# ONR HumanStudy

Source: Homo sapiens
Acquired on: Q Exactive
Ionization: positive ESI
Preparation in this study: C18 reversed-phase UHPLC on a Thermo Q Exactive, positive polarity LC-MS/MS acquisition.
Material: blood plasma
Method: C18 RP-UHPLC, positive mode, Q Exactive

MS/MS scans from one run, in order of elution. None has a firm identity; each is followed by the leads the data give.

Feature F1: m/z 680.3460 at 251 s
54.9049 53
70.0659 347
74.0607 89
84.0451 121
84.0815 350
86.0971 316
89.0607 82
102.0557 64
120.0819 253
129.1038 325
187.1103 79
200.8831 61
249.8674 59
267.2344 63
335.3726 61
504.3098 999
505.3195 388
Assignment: Small ions: 102.0557 C4H8NO2+, 86.0971 C5H12N+, 84.0815 C5H10N+, 84.0451 C4H6NO+, 74.0607 C3H8NO+, 70.0659 C4H8N+. Commonly read as 86.0971 (leucine or isoleucine immonium), 84.0815 (lysine or pipecolate immonium), 70.0659 (proline immonium), though other structures fit. No confident formula. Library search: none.

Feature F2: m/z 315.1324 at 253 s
67.0549 93 C5H7+
81.0705 227 C6H9+
82.9503 54
95.0859 204 C7H11+
102.0916 69 C5H12NO+
104.1433 55
109.1022 232
123.1182 115
164.0704 999 C9H10NO2+
190.9893 57
229.0983 65 C13H13N2O2+
229.1198 62
232.9303 118
250.9033 72
253.1351 77
268.9136 85
273.0856 391 C14H13N2O4+
279.2335 121
Assignment: Ion formula probably C17H19N2O4+. This scan alone may not settle the call.

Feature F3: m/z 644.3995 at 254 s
72.0392 52
81.0706 60 C6H9+
84.0813 97
85.0650 60 C5H9O+
120.0821 78
141.0195 112
157.0879 258 C11H11N+•
161.1340 84
175.1497 66
184.0742 67
193.0176 74
215.1821 87
397.3141 265
415.3210 999 C27H43O3+
416.3279 120 C27H44O3+•
511.4030 69
Assignment: Ion formula probably C33H58NO11+. Another ion of the same compound would help confirm this.

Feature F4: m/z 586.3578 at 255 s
62.9410 36
73.0288 39
81.0705 59 C6H9+
89.0599 70 C4H9O2+
95.0863 61 C7H11+
121.1022 67
123.1177 46 C9H15+
141.0188 130 C6H5O4+
181.7953 43
193.9010 51
195.1404 68
294.7543 48
298.1287 80 C14H20NO6+
299.1329 71 C11H23O9+
339.2718 62
357.2780 999 C24H37O2+
358.2885 248 C24H38O2+•
Assignment: [M+NH4]+ of C30H48O10; a weak lead is chenodeoxycholoyl-24-O-(beta-glucuronate), CC(CCC(=O)OC1OC(C(=O)O)C(O)C(O)C1O)C1CCC2C3C(O)CC4CC(O)CCC4(C)C3CCC12C or something close to it.
Possible structures for C30H48O10 [M+NH4]+ (probability): chenodeoxycholoyl-24-O-(beta-glucuronate), CC(CCC(=O)OC1OC(C(=O)O)C(O)C(O)C1O)C1CCC2C3C(O)CC4CC(O)CCC4(C)C3CCC12C: 0.24; hyodeoxycholate 6-O-(beta-glucuronate), CC(CCC(=O)O)C1CCC2C3CC(OC4OC(C(=O)O)C(O)C(O)C4O)C4CC(O)CCC4(C)C3CCC12C: 0.09; CC(CCC(=O)O)C1CCC2C3C(O)CC4CC(OC5OC(C(=O)O)C(O)C(O)C5O)CCC4(C)C3CCC12C: 0.07; deoxycholic acid 3-glucuronide, CC(CCC(=O)O)C1CCC2C3CCC4CC(OC5OC(C(=O)O)C(O)C(O)C5O)CCC4(C)C3CC(O)C12C: 0.05; deoxycholoyl-24-O-(beta-glucuronate), CC(CCC(=O)OC1OC(C(=O)O)C(O)C(O)C1O)C1CCC2C3CCC4CC(O)CCC4(C)C3CC(O)C12C: 0.04; other: 0.51

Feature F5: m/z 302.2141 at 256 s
67.0544 201 C5H7+
69.0701 166 C5H9+
81.0699 441 C6H9+
83.0855 202 C6H11+
95.0854 519 C7H11+
97.1012 138 C7H13+
107.0854 138 C8H11+
109.1011 497 C8H13+
119.0855 174 C9H11+
123.1168 180 C9H15+
133.1012 219 C10H13+
163.1485 104 C12H19+
165.1637 999 C12H21+
166.1669 189
189.1637 732 C14H21+
190.1675 134
207.1743 390 C14H23O+
285.1874 194 C16H29O2S+
Assignment: Ion formula probably C16H32NO2S+.

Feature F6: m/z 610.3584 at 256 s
76.0394 495 C2H6NO2+
81.0705 83 C6H9+
89.0601 46 C4H9O2+
95.0860 46 C7H11+
109.1020 47 C8H13+
121.1025 99
135.1177 42 C10H15+
141.0193 44
147.1186 53
149.1338 83
163.1496 44
227.1822 50
323.2725 280 C24H35+
324.2789 69
341.2834 303 C24H37O+
342.2910 48
416.3156 999 C26H42NO3+
417.3190 376
Assignment: [M+H]+ of C32H51NO10; a weak lead is CC(CCC(=O)NCC(=O)O)C1CCC2C3CCC4CC(OC5OC(C(=O)O)C(O)C(O)C5O)CCC4(C)C3CCC12C or something close to it.
Possible structures for C32H51NO10 [M+H]+ (probability): CC(CCC(=O)NCC(=O)O)C1CCC2C3CCC4CC(OC5OC(C(=O)O)C(O)C(O)C5O)CCC4(C)C3CCC12C: 0.33; CC(CCC(=O)NCC(=O)O)C1CCC2C3CCC4CC(OC(=O)C(O)C(O)C(O)C(O)C=O)CCC4(C)C3CCC12C (in silico): 0.04; other: 0.63

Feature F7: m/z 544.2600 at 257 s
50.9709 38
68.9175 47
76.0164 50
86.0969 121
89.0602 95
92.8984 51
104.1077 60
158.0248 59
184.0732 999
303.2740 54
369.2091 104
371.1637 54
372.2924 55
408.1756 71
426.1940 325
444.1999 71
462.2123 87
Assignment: Small ions: 104.1077 C5H14NO+, 89.0602 C4H9O2+, 86.0969 C5H12N+. No confident formula. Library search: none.

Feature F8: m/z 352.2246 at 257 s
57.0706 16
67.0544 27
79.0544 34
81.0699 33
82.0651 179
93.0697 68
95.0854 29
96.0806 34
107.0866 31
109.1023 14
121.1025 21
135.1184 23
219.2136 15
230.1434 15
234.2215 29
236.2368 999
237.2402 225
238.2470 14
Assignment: The ion is C16H35NO5P+.

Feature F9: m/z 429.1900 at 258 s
69.0338 131 C4H5O+
81.0339 27
81.0705 31
83.0496 32
85.0287 22
107.0863 23
109.1020 28
111.0449 28
119.0855 608 C9H11+
120.0903 74
123.1179 33
129.0559 38
133.0648 999 C9H9O+
134.0683 146
135.0818 60
147.0662 30
149.0611 25
202.1099 28
Assignment: Ion formula probably C24H29O7+.

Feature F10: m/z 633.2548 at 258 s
187.0868 37
190.0865 56 C11H12NO2+
205.0970 86 C11H13N2O2+
229.0969 34
239.1172 34
255.1122 130 C15H15N2O2+
271.1071 35
271.1431 64 C16H19N2O2+
283.1074 35
285.1223 46 C16H17N2O3+
286.1295 58 C13H20NO6+
299.1378 999 C17H19N2O3+
300.1412 226
301.1165 55 C16H17N2O4+
327.1325 78 C18H19N2O4+
427.1494 74 C22H23N2O7+
429.1646 80 C22H25N2O7+
633.2546 163 C33H37N4O9+ precursor
Assignment: Ion formula probably C33H37N4O9+.

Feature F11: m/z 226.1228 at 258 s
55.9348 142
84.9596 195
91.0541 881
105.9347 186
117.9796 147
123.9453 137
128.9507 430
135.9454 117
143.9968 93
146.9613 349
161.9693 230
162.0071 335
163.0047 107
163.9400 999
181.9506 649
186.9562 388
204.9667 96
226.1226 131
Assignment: Ion formula probably C15H16NO+. Much of the strong signal is not assigned to this ion.

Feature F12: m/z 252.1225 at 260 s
67.0548 44 C5H7+
69.0704 33 C5H9+
81.0707 83 C6H9+
93.0704 34 C7H9+
95.0864 104 C7H11+
104.1081 29
107.0862 36 C8H11+
117.9986 32
121.1017 32 C9H13+
135.1180 29
196.0606 736 C9H10NO4+
197.0660 88
205.9375 34
224.0713 43
224.0914 771 C11H14NO4+
225.0953 132
228.9523 31
252.1224 999 C13H18NO4+ precursor
Assignment: Tentatively CCOC(=O)c1cc(C(=O)OCC)c(C)nc1C (C13H17NO4, [M+H]+).
Possible structures for C13H17NO4 [M+H]+ (probability): CCOC(=O)c1cc(C(=O)OCC)c(C)nc1C: 0.68; diethyl 2-ethylpyridine-3,5-dicarboxylate, CCOC(=O)c1cnc(CC)c(C(=O)OCC)c1: 0.08; other: 0.24

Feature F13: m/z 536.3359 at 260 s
60.0813 31
72.0281 20
81.0705 21
85.1013 18
86.0963 210 C5H12N+
104.1068 970 C5H14NO+
121.1025 20
125.0011 78
184.0733 999 C5H15NO4P+
184.1520 24
185.0795 30
219.8254 19
225.0644 26
340.8294 24
458.2503 20
518.3339 135
519.3359 34
Assignment: Tentatively the lipid LPC 18:2;O (C26H50NO8P, [M+H]+).

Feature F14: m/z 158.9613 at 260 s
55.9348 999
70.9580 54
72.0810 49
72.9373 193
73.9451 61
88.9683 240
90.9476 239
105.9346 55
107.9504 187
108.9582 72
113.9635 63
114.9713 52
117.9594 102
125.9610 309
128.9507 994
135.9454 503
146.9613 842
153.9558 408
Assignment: Reads as inorganic or metal-containing ion.

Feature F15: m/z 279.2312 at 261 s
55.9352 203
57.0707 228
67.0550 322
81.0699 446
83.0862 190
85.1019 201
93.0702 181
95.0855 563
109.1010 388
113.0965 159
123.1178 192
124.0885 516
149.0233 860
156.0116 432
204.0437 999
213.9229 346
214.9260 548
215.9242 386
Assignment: Ion formula probably C18H31O2+.

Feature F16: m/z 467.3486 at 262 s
76.0395 186 C2H6NO2+
135.1185 58
147.1187 59
149.1342 63
156.0788 80
158.0808 118 C7H12NO3+
161.1347 72
175.1503 64
189.1669 75
201.1636 133 C15H21+
215.1826 78
321.2624 155 C17H37O5+
339.2669 228 C24H35O+
340.2767 72
414.3000 999 C26H40NO3+
415.3031 339
432.3094 231 C26H42NO4+
433.3247 58
Assignment: Likely Glycoursodeoxycholic acid, CC(CCC(=O)NCC(=O)O)C1CCC2C3C(O)CC4CC(O)CCC4(C)C3CCC12C or a close isomer (C26H43NO5, [M+NH4]+).

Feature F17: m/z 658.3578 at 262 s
110.0600 250 C6H8NO+
145.1011 427 C11H13+
147.1168 123 C11H15+
149.1324 175 C11H17+
199.1481 83 C15H19+
201.1639 83 C15H21+
215.1791 83 C16H23+
309.2564 999 C23H33+
310.2598 278
319.2408 74 C24H31+
326.2548 100
337.2517 237 C24H33O+
355.2625 497 C24H35O2+
356.2659 147
373.2726 271 C24H37O3+
481.3135 74 C27H45O7+
482.3257 498 C30H44NO4+
483.3295 193
Assignment: Likely formula C36H51NO10 ([M+H]+, ion C36H52NO10+).
Possible structures for C36H51NO10 [M+H]+ (probability): CC(CCC(=O)Nc1ccc(OC2OC(C(=O)O)C(O)C(O)C2O)cc1)C1CCC2C3CCC4CC(O)CCC4(C)C3CC(=O)C12C (in silico): 0.17; other: 0.83

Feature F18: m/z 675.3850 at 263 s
110.0613 193
145.1013 277 C11H13+
147.1182 132
149.1344 57
184.0759 193 C12H10NO+
199.1518 48
215.1814 60
309.2567 999 C23H33+
310.2650 312 C23H34+•
326.2607 48
337.2569 206 C17H37O6+
355.2632 453 C24H35O2+
356.2733 189
373.2726 338 C24H37O3+
374.2803 57
481.3185 75
482.3261 910 C30H44NO4+
483.3297 292
Assignment: Ion formula probably C36H55N2O10+. Another ion of the same compound would help confirm this.

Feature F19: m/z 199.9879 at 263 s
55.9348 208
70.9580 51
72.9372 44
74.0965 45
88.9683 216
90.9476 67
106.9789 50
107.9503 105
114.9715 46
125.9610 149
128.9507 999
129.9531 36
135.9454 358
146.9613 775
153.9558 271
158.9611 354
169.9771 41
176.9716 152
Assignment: Reads as inorganic or metal-containing ion.

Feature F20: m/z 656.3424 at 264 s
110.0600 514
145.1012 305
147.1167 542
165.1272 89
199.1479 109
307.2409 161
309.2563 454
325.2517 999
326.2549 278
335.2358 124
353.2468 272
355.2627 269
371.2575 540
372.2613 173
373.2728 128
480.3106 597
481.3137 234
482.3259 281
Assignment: Losses from the precursor: C6H8O6 to 480.3106. Small ions: 147.1167 C11H15+, 145.1012 C11H13+. Candidate ion formulas, none certain: C36H50NO10+ (score 0.25, explains 91%). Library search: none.

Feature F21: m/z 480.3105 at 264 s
81.0706 103 C6H9+
110.0600 484 C6H8NO+
145.1010 272 C11H13+
147.1168 584 C11H15+
161.1339 127
165.1298 105
199.1511 88
211.1515 121
307.2416 183 C23H31+
309.2574 232 C23H33+
325.2516 999 C23H33O+
326.2553 343
335.2363 171 C24H31O+
353.2468 292 C24H33O2+
355.2646 142 C24H35O2+
371.2576 459 C24H35O3+
372.2621 139
480.3092 236 C30H42NO4+ precursor
Assignment: Likely formula C30H41NO4 ([M+H]+, ion C30H42NO4+).
Possible structures for C30H41NO4 [M+H]+ (probability): CC(CCC(=O)Nc1ccc(O)cc1)C1CCC2C3CCC4CC(=O)CCC4(C)C3CC(=O)C12C (in silico): 0.09; CC(CCC(=O)Nc1ccccc1O)C1CCC2C3CCC4CC(=O)CCC4(C)C3CC(=O)C12C (in silico): 0.06; other: 0.85

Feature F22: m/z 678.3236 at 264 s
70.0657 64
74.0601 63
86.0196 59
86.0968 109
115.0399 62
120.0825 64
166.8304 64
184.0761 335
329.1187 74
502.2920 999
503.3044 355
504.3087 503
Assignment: Losses from the precursor: C6H8O6 to 502.2920. Small ions: 115.0399 C5H7O3+, 86.0968 C5H12N+, 74.0601 C3H8NO+, 70.0657 C4H8N+. No confident formula. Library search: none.

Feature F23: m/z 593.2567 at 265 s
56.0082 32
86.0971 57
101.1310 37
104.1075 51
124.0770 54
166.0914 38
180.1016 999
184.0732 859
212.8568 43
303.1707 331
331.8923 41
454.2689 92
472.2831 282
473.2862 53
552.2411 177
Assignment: Small ions: 104.1075 C5H14NO+, 86.0971 C5H12N+. No confident formula. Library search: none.

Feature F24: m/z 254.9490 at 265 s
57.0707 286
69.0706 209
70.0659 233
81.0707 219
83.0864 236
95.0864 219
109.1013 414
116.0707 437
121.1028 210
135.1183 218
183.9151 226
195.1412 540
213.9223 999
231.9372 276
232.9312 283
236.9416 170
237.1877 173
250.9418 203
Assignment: Reads as inorganic or metal-containing ion. This scan alone may not settle the call.

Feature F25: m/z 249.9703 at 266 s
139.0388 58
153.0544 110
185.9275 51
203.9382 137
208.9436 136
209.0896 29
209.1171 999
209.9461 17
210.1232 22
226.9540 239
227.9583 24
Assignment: Reads as inorganic or metal-containing ion.
